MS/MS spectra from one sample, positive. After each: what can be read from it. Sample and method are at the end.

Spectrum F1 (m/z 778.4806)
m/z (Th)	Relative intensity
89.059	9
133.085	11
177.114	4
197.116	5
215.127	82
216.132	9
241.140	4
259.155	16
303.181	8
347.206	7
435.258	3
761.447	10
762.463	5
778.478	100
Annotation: Likely formula C35H68O17 ([M+NH4]+, ion C35H72NO17+). A better scan would help confirm this. Elutes at 242 s.
Possible structures for C35H68O17 [M+NH4]+ (probability): O=C(O)CCCCCCCC(=O)OCCOCCOCCOCCOCCOCCOCCOCCOCCOCCOCCOCCOCCO (in silico), p=17%; none of these, p=83%
Peak assignments: 89.059 = C4H9O2+; 133.085 = C6H13O3+; 197.116 = C11H17O3+; 215.127 = C11H19O4+; 259.155 = C16H21NO2+•; 303.181 = C15H27O6+; 347.206 = C17H31O7+; 761.447 = C35H69O17+ (NH3 lost); 778.478 = C35H72NO17+ (precursor)

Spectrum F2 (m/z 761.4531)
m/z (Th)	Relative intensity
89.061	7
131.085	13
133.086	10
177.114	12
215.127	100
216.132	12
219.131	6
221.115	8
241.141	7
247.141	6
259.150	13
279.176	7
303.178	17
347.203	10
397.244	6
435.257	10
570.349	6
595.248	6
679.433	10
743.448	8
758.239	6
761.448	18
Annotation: Likely formula C35H68O17 ([M+H]+, ion C35H69O17+). A better scan would help confirm this. Elutes at 243 s.
Possible structures for C35H68O17 [M+H]+ (probability): O=C(O)CCCCCCCC(=O)OCCOCCOCCOCCOCCOCCOCCOCCOCCOCCOCCOCCOCCO (in silico), p=15%; none of these, p=85%
Peak assignments: 131.085 = C10H11+; 133.086 = C6H13O3+; 215.127 = C11H19O4+; 221.115 = C13H17O3+; 241.141 = C13H21O4+; 303.178 = C15H27O6+; 397.244 = C18H37O9+; 435.257 = C21H39O9+; 761.448 = C35H69O17+ (precursor)

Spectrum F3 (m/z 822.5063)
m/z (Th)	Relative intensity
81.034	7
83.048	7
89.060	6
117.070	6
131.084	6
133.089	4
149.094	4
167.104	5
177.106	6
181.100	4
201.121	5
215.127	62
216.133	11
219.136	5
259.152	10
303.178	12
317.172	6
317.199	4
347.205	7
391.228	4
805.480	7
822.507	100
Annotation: Likely formula C37H72O18 ([M+NH4]+, ion C37H76NO18+). A better scan would help confirm this. Elutes at 245 s.
Possible structures for C37H72O18 [M+NH4]+ (probability): O=C(O)CCCCCCCC(=O)OCCOCCOCCOCCOCCOCCOCCOCCOCCOCCOCCOCCOCCOCCO (in silico), p=16%; none of these, p=84%
Peak assignments: 81.034 = C5H5O+; 83.048 = C5H7O+; 89.060 = C4H9O2+; 117.070 = C9H9+; 181.100 = C14H13+; 215.127 = C11H19O4+; 219.136 = C14H19O2+; 259.152 = C13H23O5+; 303.178 = C15H27O6+; 347.205 = C17H31O7+; 391.228 = C26H31O3+; 805.480 = C37H73O18+ (NH3 lost); 822.507 = C37H76NO18+ (precursor)

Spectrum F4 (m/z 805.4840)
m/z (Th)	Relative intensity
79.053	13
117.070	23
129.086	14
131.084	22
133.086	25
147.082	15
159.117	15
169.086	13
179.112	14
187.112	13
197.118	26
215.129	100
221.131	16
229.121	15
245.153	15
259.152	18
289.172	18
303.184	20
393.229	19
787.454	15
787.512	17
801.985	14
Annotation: Best ion formula, uncertain: C48H69O10+. A better scan would help confirm this. Elutes at 245 s.

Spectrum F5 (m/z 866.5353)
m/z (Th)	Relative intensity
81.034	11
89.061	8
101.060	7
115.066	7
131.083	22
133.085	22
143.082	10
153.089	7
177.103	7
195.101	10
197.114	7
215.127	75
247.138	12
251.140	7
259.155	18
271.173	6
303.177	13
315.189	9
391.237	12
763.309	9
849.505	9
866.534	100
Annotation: Likely formula C39H76O19 ([M+NH4]+, ion C39H80NO19+). A better scan would help confirm this. Elutes at 246 s.
Possible structures for C39H76O19 [M+NH4]+ (probability): O=C(O)CCCCCCCC(=O)OCCOCCOCCOCCOCCOCCOCCOCCOCCOCCOCCOCCOCCOCCOCCO (in silico), p=17%; none of these, p=83%
Peak assignments: 81.034 = C5H5O+; 101.060 = C5H9O2+; 133.085 = C6H13O3+; 195.101 = C11H15O3+; 215.127 = C11H19O4+; 259.155 = C13H23O5+; 849.505 = C39H77O19+ (NH3 lost); 866.534 = C39H80NO19+ (precursor)

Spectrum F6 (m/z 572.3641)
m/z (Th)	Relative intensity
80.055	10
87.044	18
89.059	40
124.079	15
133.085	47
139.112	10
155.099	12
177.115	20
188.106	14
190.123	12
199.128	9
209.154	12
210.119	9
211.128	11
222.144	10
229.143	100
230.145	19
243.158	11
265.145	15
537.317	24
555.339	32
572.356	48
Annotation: Best ion formula, uncertain: C26H54NO12+. Elutes at 246 s.
Peak assignments: 87.044 = C4H7O2+; 89.059 = C4H9O2+; 133.085 = C6H13O3+; 177.115 = C11H15NO+•; 188.106 = C12H14NO+; 190.123 = C12H16NO+; 209.154 = C13H21O2+; 229.143 = C12H21O4+; 243.158 = C13H23O4+; 265.145 = C18H19NO+•; 555.339 = C26H51O12+ (NH3 lost)

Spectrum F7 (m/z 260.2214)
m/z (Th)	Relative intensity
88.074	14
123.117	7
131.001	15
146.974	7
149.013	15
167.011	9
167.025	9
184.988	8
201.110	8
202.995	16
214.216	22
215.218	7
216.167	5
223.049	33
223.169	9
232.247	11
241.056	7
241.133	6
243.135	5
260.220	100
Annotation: Ion formula C14H30NO3+; adduct and structure open. A better scan would help confirm this. Elutes at 246 s.

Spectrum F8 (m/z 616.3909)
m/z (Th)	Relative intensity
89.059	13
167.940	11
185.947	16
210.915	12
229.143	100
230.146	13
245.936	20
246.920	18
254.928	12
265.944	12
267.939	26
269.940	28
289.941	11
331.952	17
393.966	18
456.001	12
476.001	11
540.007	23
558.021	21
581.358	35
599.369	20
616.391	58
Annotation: Best ion formula, uncertain: C28H58NO13+. A better scan would help confirm this. Some main peaks are unassigned, so the spectrum may be mixed. Elutes at 248 s.

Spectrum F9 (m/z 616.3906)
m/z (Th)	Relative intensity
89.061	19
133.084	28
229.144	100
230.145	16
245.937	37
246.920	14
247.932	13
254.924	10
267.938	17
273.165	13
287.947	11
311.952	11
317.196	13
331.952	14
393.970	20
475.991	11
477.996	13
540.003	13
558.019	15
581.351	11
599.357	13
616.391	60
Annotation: Best ion formula, uncertain: C28H58NO13+. A better scan would help confirm this. Elutes at 248 s.

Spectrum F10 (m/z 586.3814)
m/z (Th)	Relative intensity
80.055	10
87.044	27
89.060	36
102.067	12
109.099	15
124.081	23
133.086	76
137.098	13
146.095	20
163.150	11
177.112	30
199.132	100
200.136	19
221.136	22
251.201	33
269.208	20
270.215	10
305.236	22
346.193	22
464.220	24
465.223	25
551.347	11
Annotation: Best ion formula, uncertain: C27H56NO12+. A better scan would help confirm this. Elutes at 248 s.
Peak assignments: 87.044 = C4H7O2+; 89.060 = C4H9O2+; 133.086 = C6H13O3+; 177.112 = C8H17O4+; 199.132 = C11H19O3+; 251.201 = C16H27O2+; 305.236 = C19H31NO2+•

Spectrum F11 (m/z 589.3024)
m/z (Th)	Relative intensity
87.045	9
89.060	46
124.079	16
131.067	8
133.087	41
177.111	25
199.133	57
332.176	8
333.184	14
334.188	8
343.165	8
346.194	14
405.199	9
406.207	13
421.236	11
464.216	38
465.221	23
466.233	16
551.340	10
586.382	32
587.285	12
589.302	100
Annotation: Likely formula C33H40N4O6 ([M+H]+, ion C33H41N4O6+). A better scan would help confirm this. Elutes at 249 s.
Possible structures for C33H40N4O6 [M+H]+ (probability): C=CC1=C(C)C(CC2=NC(=Cc3[nH]c(CC4NC(=O)C(C)=C4CC)c(C)c3CCC(=O)O)C(CCC(=O)O)=C2C)NC1=O, p=27%; CCC1=C(C)C(C=c2[nH]c(=Cc3[nH]c(CC4NC(=O)C(C)=C4CC)c(C)c3CCC(=O)O)c(CCC(=O)O)c2C)=NC1=O, p=3%; CCC1=C(C)C(=O)N=C1C=c1[nH]c(=Cc2[nH]c(CC3NC(=O)C(CC)=C3C)c(C)c2CCC(=O)O)c(CCC(=O)O)c1C, p=3%; none of these, p=67%
Peak assignments: 87.045 = C4H7O2+; 199.133 = C11H19O3+; 332.176 = C21H22N3O+; 333.184 = C23H25O2+; 334.188 = C18H26N2O4+•; 343.165 = C19H23N2O4+; 346.194 = C24H26O2+•; 405.199 = C21H29N2O6+; 406.207 = C21H30N2O6+•; 464.216 = C26H30N3O5+; 466.233 = C26H32N3O5+; 589.302 = C33H41N4O6+ (precursor)

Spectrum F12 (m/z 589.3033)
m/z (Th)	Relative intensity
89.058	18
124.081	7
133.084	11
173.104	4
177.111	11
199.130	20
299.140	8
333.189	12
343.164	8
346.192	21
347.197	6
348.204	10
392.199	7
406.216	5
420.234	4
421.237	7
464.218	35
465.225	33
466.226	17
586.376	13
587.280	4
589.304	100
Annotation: Best ion formula, uncertain: C33H41N4O6+. Elutes at 250 s.
Possible structures for C33H40N4O6 [M+H]+ (probability): CCC1=C(C)C(C=c2[nH]c(=Cc3[nH]c(CC4NC(=O)C(C)=C4CC)c(C)c3CCC(=O)O)c(CCC(=O)O)c2C)=NC1=O, p=30%; none of these, p=70%
Peak assignments: 299.140 = C17H19N2O3+; 333.189 = C17H25N4O3+; 343.164 = C19H23N2O4+; 346.192 = C22H24N3O+; 348.204 = C19H28N2O4+•; 392.199 = C28H26NO+; 406.216 = C29H28NO+; 420.234 = C30H30NO+; 465.225 = C28H33O6+; 466.226 = C30H30N2O3+•; 589.304 = C33H41N4O6+ (precursor)

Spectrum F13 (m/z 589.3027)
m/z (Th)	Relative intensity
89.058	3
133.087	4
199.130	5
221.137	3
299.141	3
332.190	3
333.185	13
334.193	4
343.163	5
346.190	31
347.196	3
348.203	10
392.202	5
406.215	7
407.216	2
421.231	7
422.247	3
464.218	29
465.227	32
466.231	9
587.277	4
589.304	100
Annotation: Likely formula C33H40N4O6 ([M+H]+, ion C33H41N4O6+). Elutes at 251 s.
Possible structures for C33H40N4O6 [M+H]+ (probability): CC=C1C(=CC2=NC(=Cc3[nH]c(CC4NC(=O)C(CC)=C4C)c(C)c3CCC(=O)O)C(CCC(=O)O)=C2C)NC(=O)C1C (in silico), p=13%; none of these, p=87%
Peak assignments: 333.185 = C23H25O2+; 334.193 = C23H26O2+•; 343.163 = C19H23N2O4+; 346.190 = C22H24N3O+; 348.203 = C19H28N2O4+•; 392.202 = C28H26NO+; 406.215 = C29H28NO+; 421.231 = C22H33N2O6+; 422.247 = C30H32NO+; 465.227 = C28H33O6+; 589.304 = C33H41N4O6+ (precursor)

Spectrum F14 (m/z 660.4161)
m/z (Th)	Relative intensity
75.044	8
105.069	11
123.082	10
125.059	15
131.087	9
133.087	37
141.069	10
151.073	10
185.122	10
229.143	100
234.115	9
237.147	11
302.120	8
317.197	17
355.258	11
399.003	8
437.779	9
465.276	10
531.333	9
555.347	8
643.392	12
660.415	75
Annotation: Likely formula C30H58O14 ([M+NH4]+, ion C30H62NO14+). A better scan would help confirm this. Elutes at 251 s.
Possible structures for C30H58O14 [M+NH4]+ (probability): O=C(CCCCCCCCC(=O)OCCOCCOCCOCCOCCO)OCCOCCOCCOCCOCCO (in silico), p=9%; O=C(O)CCCCCCCCC(=O)OCCOCCOCCOCCOCCOCCOCCOCCOCCOCCO (in silico), p=4%; none of these, p=87%
Peak assignments: 75.044 = C3H7O2+; 105.069 = C8H9+; 125.059 = C7H9O2+; 141.069 = C11H9+; 229.143 = C12H21O4+; 237.147 = C14H21O3+; 317.197 = C19H27NO3+•; 643.392 = C30H59O14+ (NH3 lost); 660.415 = C30H62NO14+ (precursor)

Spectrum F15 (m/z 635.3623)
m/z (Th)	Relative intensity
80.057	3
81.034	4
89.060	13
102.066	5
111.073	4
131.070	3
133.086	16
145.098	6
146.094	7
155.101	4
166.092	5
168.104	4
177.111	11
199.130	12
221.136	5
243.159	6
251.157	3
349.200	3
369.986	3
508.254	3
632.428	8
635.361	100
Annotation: Best ion formula, uncertain: C29H56NaO13+. This ion alone may not settle the call. Elutes at 251 s.

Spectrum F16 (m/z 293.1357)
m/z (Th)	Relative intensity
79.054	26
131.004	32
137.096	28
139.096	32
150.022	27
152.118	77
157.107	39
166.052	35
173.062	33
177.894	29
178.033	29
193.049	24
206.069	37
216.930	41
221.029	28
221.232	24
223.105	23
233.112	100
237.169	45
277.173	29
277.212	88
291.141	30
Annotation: Fragments with one fitting formula: 137.096 C9H13O+, 79.054 C6H7+. No formula scored well. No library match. Elutes at 252 s.

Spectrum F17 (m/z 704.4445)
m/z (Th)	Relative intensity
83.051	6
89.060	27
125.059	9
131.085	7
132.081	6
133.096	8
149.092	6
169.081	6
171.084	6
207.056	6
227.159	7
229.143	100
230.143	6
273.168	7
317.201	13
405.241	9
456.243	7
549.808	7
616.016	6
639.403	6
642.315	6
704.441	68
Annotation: Likely formula C32H62O15 ([M+NH4]+, ion C32H66NO15+). A better scan would help confirm this. Elutes at 252 s.
Possible structures for C32H62O15 [M+NH4]+ (probability): O=C(O)CCCCCCCCC(=O)OCCOCCOCCOCCOCCOCCOCCOCCOCCOCCOCCO (in silico), p=9%; O=C(CCCCCCCCC(=O)OCCOCCOCCOCCOCCOCCO)OCCOCCOCCOCCOCCO (in silico), p=3%; none of these, p=88%
Peak assignments: 89.060 = C4H9O2+; 125.059 = C7H9O2+; 131.085 = C10H11+; 229.143 = C12H21O4+; 273.168 = C14H25O5+; 456.243 = C19H38NO11+; 704.441 = C32H66NO15+ (precursor)

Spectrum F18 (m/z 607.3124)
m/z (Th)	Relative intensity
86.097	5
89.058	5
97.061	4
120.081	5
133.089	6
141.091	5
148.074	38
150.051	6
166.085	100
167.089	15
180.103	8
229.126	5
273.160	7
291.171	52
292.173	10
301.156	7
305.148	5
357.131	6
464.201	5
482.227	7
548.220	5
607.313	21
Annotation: Best ion formula, uncertain: C33H43N4O7+. Likely class: Tetrapyrroles and derivatives. Elutes at 253 s.
Peak assignments: 86.097 = C5H12N+; 120.081 = C8H10N+; 141.091 = C8H13O2+; 148.074 = C7H8N4+•; 150.051 = C3H8N3O4+; 166.085 = C9H12NO2+; 273.160 = C16H21N2O2+; 291.171 = C16H23N2O3+; 301.156 = C17H21N2O3+; 305.148 = C16H21N2O4+; 357.131 = C20H21O6+; 482.227 = C26H32N3O6+; 607.313 = C33H43N4O7+ (precursor)

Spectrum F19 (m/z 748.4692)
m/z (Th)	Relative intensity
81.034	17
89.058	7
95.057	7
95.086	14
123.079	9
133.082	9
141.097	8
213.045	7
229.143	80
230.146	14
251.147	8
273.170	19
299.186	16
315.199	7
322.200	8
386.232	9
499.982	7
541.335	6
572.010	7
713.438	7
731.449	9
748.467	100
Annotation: Fragments with one fitting formula: 95.086 C7H11+, 81.034 C5H5O+. No formula scored well. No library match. Elutes at 253 s.

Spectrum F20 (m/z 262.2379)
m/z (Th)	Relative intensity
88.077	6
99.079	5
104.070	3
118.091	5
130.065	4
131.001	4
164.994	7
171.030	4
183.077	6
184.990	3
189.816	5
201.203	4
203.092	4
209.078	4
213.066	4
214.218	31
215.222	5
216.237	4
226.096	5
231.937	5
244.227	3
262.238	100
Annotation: Best ion formula, uncertain: C14H32NO3+. A better scan would help confirm this. Elutes at 253 s.

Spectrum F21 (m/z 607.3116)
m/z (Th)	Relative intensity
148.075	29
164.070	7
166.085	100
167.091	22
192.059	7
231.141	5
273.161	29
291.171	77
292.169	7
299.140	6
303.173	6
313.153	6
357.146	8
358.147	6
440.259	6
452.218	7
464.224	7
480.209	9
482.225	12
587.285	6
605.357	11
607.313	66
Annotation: Likely formula C33H42N4O7 ([M+H]+, ion C33H43N4O7+). Elutes at 254 s.
Peak assignments: 148.075 = C9H10NO+; 164.070 = C9H10NO2+; 166.085 = C9H12NO2+; 291.171 = C16H23N2O3+; 292.169 = C20H22NO+; 299.140 = C17H19N2O3+; 303.173 = C22H23O+; 313.153 = C18H21N2O3+; 440.259 = C30H34NO2+; 464.224 = C31H30NO3+; 480.209 = C26H30N3O6+; 482.225 = C26H32N3O6+; 607.313 = C33H43N4O7+ (precursor)

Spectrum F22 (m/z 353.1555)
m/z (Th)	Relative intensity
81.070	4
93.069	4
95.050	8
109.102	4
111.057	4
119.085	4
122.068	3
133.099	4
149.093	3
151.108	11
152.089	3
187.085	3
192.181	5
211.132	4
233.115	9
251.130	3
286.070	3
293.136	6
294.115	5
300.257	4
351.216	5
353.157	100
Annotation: Best ion formula, uncertain: C16H26NaO7+. A better scan would help confirm this. Elutes at 254 s.

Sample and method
Organism or sample type: Homo sapiens
Acquired on: maXis impact HD
Sample: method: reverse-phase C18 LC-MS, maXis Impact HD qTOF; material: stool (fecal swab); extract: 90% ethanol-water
Dataset: American Gut Phase 1 - Metabolomics
MassIVE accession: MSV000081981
